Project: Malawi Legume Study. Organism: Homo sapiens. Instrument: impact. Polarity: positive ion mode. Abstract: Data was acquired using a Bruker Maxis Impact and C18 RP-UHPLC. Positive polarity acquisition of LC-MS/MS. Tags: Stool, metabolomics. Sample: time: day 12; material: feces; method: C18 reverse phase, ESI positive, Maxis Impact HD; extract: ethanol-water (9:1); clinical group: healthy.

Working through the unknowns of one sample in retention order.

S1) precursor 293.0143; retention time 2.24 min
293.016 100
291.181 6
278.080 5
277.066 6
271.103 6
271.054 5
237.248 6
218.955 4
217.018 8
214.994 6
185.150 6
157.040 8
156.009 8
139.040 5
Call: Best ion formula, uncertain: C9H10N4NaO2S2+. This scan alone may not settle the call.

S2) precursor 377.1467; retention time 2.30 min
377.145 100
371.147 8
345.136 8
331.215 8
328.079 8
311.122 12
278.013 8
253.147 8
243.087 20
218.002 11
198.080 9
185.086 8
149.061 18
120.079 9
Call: Tentatively Riboflavin, Cc1cc2nc3c(=O)[nH]c(=O)nc-3n(CC(O)C(O)C(O)CO)c2cc1C (C17H20N4O6, [M+H]+). Class: Pteridines and derivatives. This scan alone may not settle the call. Confidence 0.51.
Chance of each structure for C17H20N4O6 [M+H]+: Riboflavin, Cc1cc2nc3c(=O)[nH]c(=O)nc-3n(CC(O)C(O)C(O)CO)c2cc1C (0.51); Cc1ccc2c(nc3c(=O)[nH]c(=O)nc-3n2CC(O)C(O)C(O)CO)c1C (0.07); none of these (0.42)
Peak formulas, by exact mass: 377.145 precursor; 311.122 C14H19N2O6+ (C3H2N2 lost); 253.147 C15H17N4+; 149.061 C9H9O2+

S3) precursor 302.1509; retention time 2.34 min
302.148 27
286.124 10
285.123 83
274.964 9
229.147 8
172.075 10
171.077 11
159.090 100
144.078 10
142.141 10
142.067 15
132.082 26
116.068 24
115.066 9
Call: Tentatively trp-pro, NC(Cc1c[nH]c2ccccc12)C(=O)N1CCCC1C(=O)O or a related isomer (C16H19N3O3, [M+H]+). Confidence 0.53.
Chance of each structure for C16H19N3O3 [M+H]+: trp-pro, NC(Cc1c[nH]c2ccccc12)C(=O)N1CCCC1C(=O)O (0.53); NC(Cc1cc2ccccc2[nH]1)C(=O)N1CCCC1C(=O)O (0.07); none of these (0.40)
Peak formulas, by exact mass: 302.148 precursor; 285.123 C16H17N2O3+ (NH3 lost); 172.075 C11H10NO+; 171.077 C7H11N2O3+; 142.067 C10H8N+; 132.082 C9H10N+

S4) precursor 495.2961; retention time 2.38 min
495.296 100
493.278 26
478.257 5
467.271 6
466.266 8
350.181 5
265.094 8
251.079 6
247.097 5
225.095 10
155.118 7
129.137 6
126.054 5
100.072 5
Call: C28H39N4O4+; most likely C28H38N4O4 as [M+H]+. No structure assigned. This scan alone may not settle the call. Confidence 0.83.
Peak formulas, by exact mass: 495.296 precursor; 467.271 C26H35N4O4+ (C2H4 lost); 466.266 C27H36N3O4+ (CH3N lost); 265.094 C11H13N4O4+; 251.079 C10H11N4O4+; 155.118 C8H15N2O+; 126.054 C6H8NO2+

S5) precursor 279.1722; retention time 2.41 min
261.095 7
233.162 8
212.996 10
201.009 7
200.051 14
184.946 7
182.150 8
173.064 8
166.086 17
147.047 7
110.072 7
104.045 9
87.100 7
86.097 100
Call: C15H23N2O3+; most likely C15H22N2O3 as [M+H]+. No structure assigned. Confidence 0.83.
Chance of each structure for C15H22N2O3 [M+H]+: H-Leu-Phe-OH, CC(C)CC(N)C(=O)NC(Cc1ccccc1)C(=O)O (0.13); H-Ile-Phe, CCC(C)C(N)C(=O)NC(Cc1ccccc1)C(=O)O (0.05); none of these (0.82)
Peak formulas, by exact mass: 166.086 C9H12NO2+; 86.097 C5H12N+

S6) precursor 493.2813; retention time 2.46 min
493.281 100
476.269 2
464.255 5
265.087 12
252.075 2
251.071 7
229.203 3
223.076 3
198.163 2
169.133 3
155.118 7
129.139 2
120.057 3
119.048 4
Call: Tentatively O=C1C2c3cc(ccc3OC2c2ccc(O)cc2)C2CC(O)=NCCCN1CCCCNCCCN2 or a related isomer (C28H36N4O4, [M+H]+). This scan alone may not settle the call. Confidence 0.51.
Chance of each structure for C28H36N4O4 [M+H]+: O=C1C2c3cc(ccc3OC2c2ccc(O)cc2)C2CC(O)=NCCCN1CCCCNCCCN2 (0.34); O=C1CC2NCCCNCCCCN(CCCN1)C(=O)C1c3c(cccc32)OC1c1ccc(O)cc1 (0.10); O=C1CC2NCCCNCCCCN(CCCN1)C(=O)C=Cc1ccc(O)c(c1)Oc1ccc2cc1 (0.05); none of these (0.51)
Peak formulas, by exact mass: 493.281 precursor; 464.255 C27H34N3O4+ (CH3N lost); 265.087 C17H13O3+; 251.071 C16H11O3+; 229.203 C11H25N4O+; 223.076 C15H11O2+; 169.133 C9H17N2O+; 155.118 C8H15N2O+; 129.139 C7H17N2+

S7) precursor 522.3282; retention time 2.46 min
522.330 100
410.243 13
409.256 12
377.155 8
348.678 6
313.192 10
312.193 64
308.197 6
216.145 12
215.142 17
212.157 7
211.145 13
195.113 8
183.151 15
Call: C26H44N5O6+; most likely C26H43N5O6 as [M+H]+. No structure assigned. Class: Polypeptides. This scan alone may not settle the call. Confidence 0.93.
Chance of each structure for C26H43N5O6 [M+H]+: CCC(C)C(N)C(=O)N1CCCC1C(=O)N1CCCC1C(=O)N1CCCC1C(=O)NC(C(=O)O)C(C)C (in silico) (0.08); CC(C)CC(N)C(=O)N1CCCC1C(=O)N1CCCC1C(=O)N1CCCC1C(=O)NC(C(=O)O)C(C)C (in silico) (0.07); none of these (0.85)
Peak formulas, by exact mass: 522.330 precursor; 308.197 C16H26N3O3+; 216.145 C8H18N5O2+; 215.142 C15H19O+; 211.145 C11H19N2O2+; 195.113 C10H15N2O2+; 183.151 C10H19N2O+

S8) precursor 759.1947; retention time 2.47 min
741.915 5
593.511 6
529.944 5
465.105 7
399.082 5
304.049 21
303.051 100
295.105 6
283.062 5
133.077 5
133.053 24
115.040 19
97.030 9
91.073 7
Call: Tentatively O=c1c(OC2OC(CO)C(O)C(O)C2OC2OCC(O)C(O)C2O)c(-c2ccc(O)c(O)c2)oc2cc(OC3OC(CO)C(O)C(O)C3O)cc(O)c12 or a related isomer (C32H38O21, [M+H]+). Confidence 0.50.
Peak formulas, by exact mass: 303.051 C15H11O7+; 295.105 C11H19O9+; 283.062 C16H11O5+; 115.040 C5H7O3+; 97.030 C5H5O2+

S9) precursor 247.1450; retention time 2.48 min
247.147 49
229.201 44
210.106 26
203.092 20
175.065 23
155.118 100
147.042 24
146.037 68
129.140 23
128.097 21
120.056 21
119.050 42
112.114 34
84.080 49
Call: Best ion formula, uncertain: C14H19N2O2+. This scan alone may not settle the call. Confidence 0.81.
Peak formulas, by exact mass: 247.147 precursor; 155.118 C8H15N2O+ (C6H4O lost); 119.050 C8H7O+; 112.114 C7H14N+; 84.080 C5H10N+

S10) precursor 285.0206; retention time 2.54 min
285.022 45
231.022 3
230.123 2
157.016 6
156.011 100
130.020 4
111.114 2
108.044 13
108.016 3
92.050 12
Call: [M+H]+ of C10H9ClN4O2S, probably Sulfachloropyridazine, Nc1ccc(S(=O)(=O)Nc2ccc(Cl)nn2)cc1. Class: Benzene and substituted derivatives. Confidence 0.88.
Chance of each structure for C10H9ClN4O2S [M+H]+: Sulfachloropyridazine, Nc1ccc(S(=O)(=O)Nc2ccc(Cl)nn2)cc1 (0.88); Sulfaclozine, Nc1ccc(S(=O)(=O)Nc2cncc(Cl)n2)cc1 (0.04); none of these (0.08)
Peak formulas, by exact mass: 285.022 precursor; 156.011 C6H6NO2S+ (piece *S(=O)(=O)c1ccc(N)cc1); 108.044 C6H6NO+; 92.050 C6H6N+ (piece *c1ccc(N)cc1)

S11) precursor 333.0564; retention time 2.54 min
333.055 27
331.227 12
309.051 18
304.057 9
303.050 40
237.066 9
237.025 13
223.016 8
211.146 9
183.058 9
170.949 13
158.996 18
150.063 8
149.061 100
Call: [M+H]+ of C15H12N2O5S, probably O=c1c2sccc2n(CC2COc3ccccc3O2)c(=O)n1O. This scan alone may not settle the call. Confidence 0.75.
Chance of each structure for C15H12N2O5S [M+H]+: O=c1c2sccc2n(CC2COc3ccccc3O2)c(=O)n1O (0.75); none of these (0.25)
Peak formulas, by exact mass: 333.055 precursor; 237.066 C14H9N2O2+ (CH4O3S lost); 149.061 C9H9O2+ (piece *CC1COc2ccccc2O1)

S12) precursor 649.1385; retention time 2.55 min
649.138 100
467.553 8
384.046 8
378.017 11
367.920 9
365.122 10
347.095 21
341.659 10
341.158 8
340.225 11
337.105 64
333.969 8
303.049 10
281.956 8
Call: Best ion formula, uncertain: C27H30NaO17+. Confidence 0.62.

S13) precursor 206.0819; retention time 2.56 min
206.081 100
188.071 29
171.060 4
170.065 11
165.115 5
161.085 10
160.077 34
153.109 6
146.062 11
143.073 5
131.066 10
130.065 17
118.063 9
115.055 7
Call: [M+H]+ of C11H11NO3, probably Indolelactic acid, O=C(O)C(O)Cc1c[nH]c2ccccc12. Class: Indoles and derivatives. Confidence 0.83.
Chance of each structure for C11H11NO3 [M+H]+: Indolelactic acid, O=C(O)C(O)Cc1c[nH]c2ccccc12 (0.83); none of these (0.17)
Peak formulas, by exact mass: 206.081 precursor; 188.071 C11H10NO2+ (H2O lost); 160.077 C10H10NO+ (CH2O2 lost); 146.062 C9H8NO+ (C2H4O2 lost); 130.065 C9H8N+ indolylmethyl (quinolinium); 115.055 C9H7+ (C2H5NO3 lost)

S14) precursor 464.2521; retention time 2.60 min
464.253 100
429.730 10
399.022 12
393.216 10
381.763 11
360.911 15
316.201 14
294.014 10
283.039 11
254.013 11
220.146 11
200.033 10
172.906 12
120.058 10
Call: Composition C25H35N3NaO4+; not identified further. This ion alone may not settle the call.

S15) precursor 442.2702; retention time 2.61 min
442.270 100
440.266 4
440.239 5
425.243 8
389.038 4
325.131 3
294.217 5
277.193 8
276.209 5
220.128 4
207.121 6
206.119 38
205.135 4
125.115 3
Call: Best ion formula, uncertain: C25H36N3O4+. This scan alone may not settle the call. Confidence 0.78.
Peak formulas, by exact mass: 425.243 C25H33N2O4+ (NH3 lost); 294.217 C16H28N3O2+; 276.209 C16H26N3O+; 220.128 C8H18N3O4+; 206.119 C12H16NO2+; 205.135 C12H17N2O+
